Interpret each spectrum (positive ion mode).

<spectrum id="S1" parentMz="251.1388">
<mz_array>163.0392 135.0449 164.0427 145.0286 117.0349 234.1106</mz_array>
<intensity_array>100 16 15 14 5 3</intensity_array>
<ion>"C9H7O3+ caffeoyl acylium" "C8H7O2+" "" "" "" ""</ion>
</spectrum>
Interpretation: [M+H]+ of C13H18N2O3, probably Caffeoyl putrescin, NCCCCNC(=O)C=Cc1ccc(O)c(O)c1. Likely class: Cinnamic acids and derivatives. Estimated probability 0.88. RT 0.6 min.
Possible structures for C13H18N2O3 [M+H]+ (probability): 88% Caffeoyl putrescin, NCCCCNC(=O)C=Cc1ccc(O)c(O)c1; 12% something else

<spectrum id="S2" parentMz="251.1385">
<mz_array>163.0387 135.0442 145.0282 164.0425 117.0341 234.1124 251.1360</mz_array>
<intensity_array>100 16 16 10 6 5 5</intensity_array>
<ion>"C9H7O3+ caffeoyl acylium" "C8H7O2+" "" "" "C8H5O+" "C13H16NO3+ (NH3 lost)" "precursor"</ion>
</spectrum>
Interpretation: [M+H]+ of C13H18N2O3, probably Caffeoyl putrescin, NCCCCNC(=O)C=Cc1ccc(O)c(O)c1. Likely class: Cinnamic acids and derivatives. Estimated probability 0.88. RT 0.6 min.
Possible structures for C13H18N2O3 [M+H]+ (probability): 88% Caffeoyl putrescin, NCCCCNC(=O)C=Cc1ccc(O)c(O)c1; 12% something else

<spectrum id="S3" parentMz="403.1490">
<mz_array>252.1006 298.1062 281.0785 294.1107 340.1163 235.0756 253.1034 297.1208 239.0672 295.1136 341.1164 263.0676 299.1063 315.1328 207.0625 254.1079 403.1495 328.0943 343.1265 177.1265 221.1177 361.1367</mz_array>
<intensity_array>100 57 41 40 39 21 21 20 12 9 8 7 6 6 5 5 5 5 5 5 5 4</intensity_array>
<ion>"C16H14NO2+" "C17H16NO4+" "C17H13O4+" "C18H16NO3+" "C19H18NO5+ (CH5NO2 lost)" "C16H11O2+" "" "" "C10H11N2O5+" "" "" "C12H11N2O5+" "" "C17H19N2O4+ (C3H4O3 lost)" "" "" "precursor" "" "C18H19N2O5+ (C2H4O2 lost)" "C12H17O+" "C13H17O3+" "C18H21N2O6+ (C2H2O lost)"</ion>
</spectrum>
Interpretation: Ion formula probably C20H23N2O7+. Estimated probability 0.69. RT 2.2 min.
Possible structures for C20H22N2O7 [M+H]+ (probability): 12% CC(=O)NC(Cc1ccc(O)c(-c2cc(CC(N)C(=O)O)ccc2O)c1)C(=O)O (in silico); 88% something else

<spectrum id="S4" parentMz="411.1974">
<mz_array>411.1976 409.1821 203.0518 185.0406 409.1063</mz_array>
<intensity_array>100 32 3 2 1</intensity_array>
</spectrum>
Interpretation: Ion formula probably C19H32NaO8+. RT 2.3 min.

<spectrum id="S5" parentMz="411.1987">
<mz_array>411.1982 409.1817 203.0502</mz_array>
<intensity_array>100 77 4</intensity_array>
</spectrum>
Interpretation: Ion formula probably C19H32NaO8+. RT 2.3 min.

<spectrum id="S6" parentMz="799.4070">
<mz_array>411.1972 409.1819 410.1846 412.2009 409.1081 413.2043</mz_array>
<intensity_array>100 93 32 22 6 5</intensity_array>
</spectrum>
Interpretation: Ion formula probably C38H64NaO16+. Estimated probability 0.73. RT 2.3 min.

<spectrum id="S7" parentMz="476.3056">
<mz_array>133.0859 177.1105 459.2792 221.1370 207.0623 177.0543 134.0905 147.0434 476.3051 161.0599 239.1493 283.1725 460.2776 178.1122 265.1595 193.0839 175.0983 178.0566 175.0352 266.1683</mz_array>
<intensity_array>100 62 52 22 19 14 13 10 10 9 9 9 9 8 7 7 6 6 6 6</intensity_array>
<ion>"C6H13O3+" "C8H17O4+" "C20H43O11+ (NH3 lost)" "C10H21O5+" "" "C10H9O3+" "" "C9H7O2+" "precursor" "C10H9O2+" "C10H23O6+" "" "C19H42NO11+ (CH4 lost)" "" "" "" "" "" "" ""</ion>
</spectrum>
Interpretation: [M+NH4]+ of C20H42O11, probably decaethylene glycol, OCCOCCOCCOCCOCCOCCOCCOCCOCCOCCO. Estimated probability 0.84. RT 2.5 min.
Possible structures for C20H42O11 [M+NH4]+ (probability): 84% decaethylene glycol, OCCOCCOCCOCCOCCOCCOCCOCCOCCOCCO; 16% something else

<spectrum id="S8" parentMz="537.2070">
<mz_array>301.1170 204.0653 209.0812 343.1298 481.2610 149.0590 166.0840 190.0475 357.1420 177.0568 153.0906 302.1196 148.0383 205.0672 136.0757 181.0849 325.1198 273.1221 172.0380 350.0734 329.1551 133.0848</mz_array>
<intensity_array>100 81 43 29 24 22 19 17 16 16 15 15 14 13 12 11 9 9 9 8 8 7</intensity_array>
<ion>"C16H17N2O4+" "C11H10NO3+" "C11H13O4+" "" "" "C9H9O2+" "" "" "C19H21N2O5+" "C13H7N+•" "C9H13O2+" "" "C8H6NO2+" "" "C8H10NO+" "C10H13O3+" "" "C15H17N2O3+" "C10H6NO2+" "" "" "C6H13O3+"</ion>
</spectrum>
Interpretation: Ion formula probably C25H33N2O11+. Estimated probability 0.70. RT 2.7 min.

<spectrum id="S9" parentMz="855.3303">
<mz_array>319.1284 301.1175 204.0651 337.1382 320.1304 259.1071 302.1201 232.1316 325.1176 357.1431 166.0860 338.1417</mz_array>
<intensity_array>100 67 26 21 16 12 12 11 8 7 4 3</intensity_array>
<ion>"C16H19N2O5+" "C16H17N2O4+" "C11H10NO3+" "C16H21N2O6+" "" "C14H15N2O3+" "" "" "C18H17N2O4+" "C19H21N2O5+" "C9H12NO2+" ""</ion>
</spectrum>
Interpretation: Ion formula probably C41H51N4O16+. Estimated probability 0.77. RT 2.8 min.

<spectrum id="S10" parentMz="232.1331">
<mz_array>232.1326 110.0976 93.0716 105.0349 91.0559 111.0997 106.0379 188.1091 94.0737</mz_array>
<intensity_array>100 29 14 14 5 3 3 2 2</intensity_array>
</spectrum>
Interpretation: Ion formula probably C14H18NO2+. The call may need more than this one scan. RT 2.8 min.

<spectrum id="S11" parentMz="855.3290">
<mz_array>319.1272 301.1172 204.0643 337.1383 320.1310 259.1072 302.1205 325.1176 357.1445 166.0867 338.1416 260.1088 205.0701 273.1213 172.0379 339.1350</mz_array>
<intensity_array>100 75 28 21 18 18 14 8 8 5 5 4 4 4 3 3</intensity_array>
<ion>"C16H19N2O5+" "C16H17N2O4+" "C11H10NO3+" "C16H21N2O6+" "" "C14H15N2O3+" "" "C18H17N2O4+" "C19H21N2O5+" "C9H12NO2+" "" "" "" "" "" ""</ion>
</spectrum>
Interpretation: Ion formula probably C41H51N4O16+. Estimated probability 0.77. RT 2.8 min.

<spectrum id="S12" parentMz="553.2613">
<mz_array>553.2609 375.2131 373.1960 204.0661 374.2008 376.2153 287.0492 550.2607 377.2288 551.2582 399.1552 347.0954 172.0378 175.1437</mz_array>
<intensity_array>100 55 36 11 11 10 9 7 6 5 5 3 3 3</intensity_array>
<ion>"" "C20H32NaO5+" "C20H30NaO5+" "" "" "" "" "" "C20H34NaO5+" "" "" "" "" ""</ion>
</spectrum>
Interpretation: Ion formula probably C26H42NaO11+. Estimated probability 0.72. RT 2.9 min.

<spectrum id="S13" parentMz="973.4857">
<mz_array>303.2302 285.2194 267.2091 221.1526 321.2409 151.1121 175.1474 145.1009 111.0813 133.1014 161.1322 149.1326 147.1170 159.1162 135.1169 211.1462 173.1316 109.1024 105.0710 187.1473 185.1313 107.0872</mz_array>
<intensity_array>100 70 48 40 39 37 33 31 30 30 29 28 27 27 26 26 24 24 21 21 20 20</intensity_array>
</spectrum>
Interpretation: Small ions: 161.1322 C12H17+, 159.1162 C12H15+, 151.1121 C10H15O+, 149.1326 C11H17+, 147.1170 C11H15+, 145.1009 C11H13+, 135.1169 C10H15+, 133.1014 C10H13+, 111.0813 C7H11O+. No confident formula. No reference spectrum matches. RT 3.1 min.

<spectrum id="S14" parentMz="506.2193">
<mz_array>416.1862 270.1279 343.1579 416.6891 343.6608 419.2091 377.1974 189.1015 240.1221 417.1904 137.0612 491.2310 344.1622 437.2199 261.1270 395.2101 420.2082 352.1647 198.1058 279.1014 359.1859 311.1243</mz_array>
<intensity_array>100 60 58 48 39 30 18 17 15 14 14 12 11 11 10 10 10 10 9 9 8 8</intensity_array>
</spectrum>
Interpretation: No confident formula. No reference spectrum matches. RT 3.1 min.

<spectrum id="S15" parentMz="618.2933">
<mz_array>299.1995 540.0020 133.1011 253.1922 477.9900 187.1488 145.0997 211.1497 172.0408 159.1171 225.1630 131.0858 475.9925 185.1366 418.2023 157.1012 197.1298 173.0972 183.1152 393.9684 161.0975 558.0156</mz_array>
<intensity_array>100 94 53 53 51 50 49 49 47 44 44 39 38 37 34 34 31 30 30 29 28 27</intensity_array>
<ion>"C20H27O2+" "" "C10H13+" "" "" "C14H19+" "" "C13H23S+" "" "C12H15+" "C17H21+" "C10H11+" "" "C11H21S+" "C20H34O7S+•" "C12H13+" "" "" "C14H15+" "" "" ""</ion>
</spectrum>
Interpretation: Ion formula probably C29H48NO11S+. Estimated probability 0.71. RT 3.1 min.

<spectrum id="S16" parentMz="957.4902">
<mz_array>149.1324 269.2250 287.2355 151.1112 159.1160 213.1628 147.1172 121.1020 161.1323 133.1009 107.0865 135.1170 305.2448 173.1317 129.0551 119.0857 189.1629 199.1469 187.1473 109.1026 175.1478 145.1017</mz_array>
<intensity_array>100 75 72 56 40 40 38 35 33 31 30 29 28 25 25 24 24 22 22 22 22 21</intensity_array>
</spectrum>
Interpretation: Small ions: 173.1317 C13H17+, 161.1323 C12H17+, 159.1160 C12H15+, 149.1324 C11H17+, 147.1172 C11H15+, 145.1017 C11H13+, 135.1170 C10H15+, 133.1009 C10H13+, 129.0551 C6H9O3+, 121.1020 C9H13+, 119.0857 C9H11+. No confident formula. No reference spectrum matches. RT 3.3 min.

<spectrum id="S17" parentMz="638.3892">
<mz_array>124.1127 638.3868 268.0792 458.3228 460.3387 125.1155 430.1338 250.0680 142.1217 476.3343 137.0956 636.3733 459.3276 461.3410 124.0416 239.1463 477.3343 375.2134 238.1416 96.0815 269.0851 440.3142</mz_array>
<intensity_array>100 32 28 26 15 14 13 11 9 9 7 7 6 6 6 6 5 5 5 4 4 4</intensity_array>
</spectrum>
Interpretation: Losses from the precursor: C6H12O6 to 458.3228. Small ions: 124.1127 C8H14N+. Tentative formulas, best first: C34H56NO10+, score 0.21. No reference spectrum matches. RT 3.3 min.

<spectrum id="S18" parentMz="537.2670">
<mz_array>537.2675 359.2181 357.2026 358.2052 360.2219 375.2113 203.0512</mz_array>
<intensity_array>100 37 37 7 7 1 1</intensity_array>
<ion>"precursor" "C20H32NaO4+" "C20H30NaO4+" "" "" "" ""</ion>
</spectrum>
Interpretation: Ion C26H42NaO10+, likely [M+Na]+ of C26H42O10; structure open. Estimated probability 0.86. RT 3.3 min.

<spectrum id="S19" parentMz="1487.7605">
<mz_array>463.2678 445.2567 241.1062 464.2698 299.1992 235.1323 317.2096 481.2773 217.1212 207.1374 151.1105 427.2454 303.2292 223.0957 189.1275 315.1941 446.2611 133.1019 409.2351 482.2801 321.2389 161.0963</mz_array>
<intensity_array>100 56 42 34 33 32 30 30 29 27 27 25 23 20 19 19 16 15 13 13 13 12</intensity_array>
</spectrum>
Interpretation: Small ions: 133.1019 C10H13+. No confident formula. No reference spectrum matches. RT 3.3 min.

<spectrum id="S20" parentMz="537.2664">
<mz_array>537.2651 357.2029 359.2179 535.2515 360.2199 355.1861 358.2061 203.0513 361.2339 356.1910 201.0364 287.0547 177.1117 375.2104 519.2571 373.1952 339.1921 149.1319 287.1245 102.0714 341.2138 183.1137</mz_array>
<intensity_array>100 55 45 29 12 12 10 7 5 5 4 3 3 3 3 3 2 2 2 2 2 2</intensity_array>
<ion>"precursor" "C20H30NaO4+" "C20H32NaO4+" "" "" "C20H28NaO4+" "" "C6H12NaO6+" "C20H34NaO4+" "" "C6H10NaO6+" "C15H11O6+" "C8H17O4+" "" "C26H40NaO9+ (H2O lost)" "C20H30NaO5+" "C20H28NaO3+" "C11H17+" "C15H20NaO4+" "" "" ""</ion>
</spectrum>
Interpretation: Ion C26H42NaO10+, likely [M+Na]+ of C26H42O10; structure open. Estimated probability 0.84. RT 3.4 min.

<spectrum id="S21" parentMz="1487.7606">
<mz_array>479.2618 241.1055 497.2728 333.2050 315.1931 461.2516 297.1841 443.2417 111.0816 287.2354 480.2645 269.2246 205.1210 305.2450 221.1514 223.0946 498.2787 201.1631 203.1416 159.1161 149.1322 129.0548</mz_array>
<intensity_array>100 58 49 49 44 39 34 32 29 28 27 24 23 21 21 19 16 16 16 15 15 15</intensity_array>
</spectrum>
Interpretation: Small ions: 159.1161 C12H15+, 149.1322 C11H17+, 129.0548 C6H9O3+. No confident formula. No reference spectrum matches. RT 3.4 min.

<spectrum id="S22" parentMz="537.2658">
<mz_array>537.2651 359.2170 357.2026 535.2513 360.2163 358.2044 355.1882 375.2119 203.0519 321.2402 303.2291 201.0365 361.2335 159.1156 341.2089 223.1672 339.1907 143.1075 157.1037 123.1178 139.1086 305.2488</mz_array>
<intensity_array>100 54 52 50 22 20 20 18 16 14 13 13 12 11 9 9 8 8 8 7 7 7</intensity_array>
<ion>"precursor" "C20H32NaO4+" "C20H30NaO4+" "" "" "" "C20H28NaO4+" "C20H32NaO5+" "C6H12NaO6+" "" "" "C6H10NaO6+" "C20H34NaO4+" "C12H15+" "C20H30NaO3+" "C12H24NaO2+" "C20H28NaO3+" "C8H15O2+" "" "C9H15+" "C7H16NaO+" "C20H33O2+"</ion>
</spectrum>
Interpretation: Ion C26H42NaO10+, likely [M+Na]+ of C26H42O10; structure open. Estimated probability 0.79. RT 3.4 min.

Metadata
Source: Capsicum annuum
Mass spectrometer: maXis
Study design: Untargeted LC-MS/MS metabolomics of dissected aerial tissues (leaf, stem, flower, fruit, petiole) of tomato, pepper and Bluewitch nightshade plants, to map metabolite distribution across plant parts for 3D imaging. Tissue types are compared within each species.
Method: maXis QTOF, C18, positive mode
Material: leaf
Title: 3D Nightshade MaXis
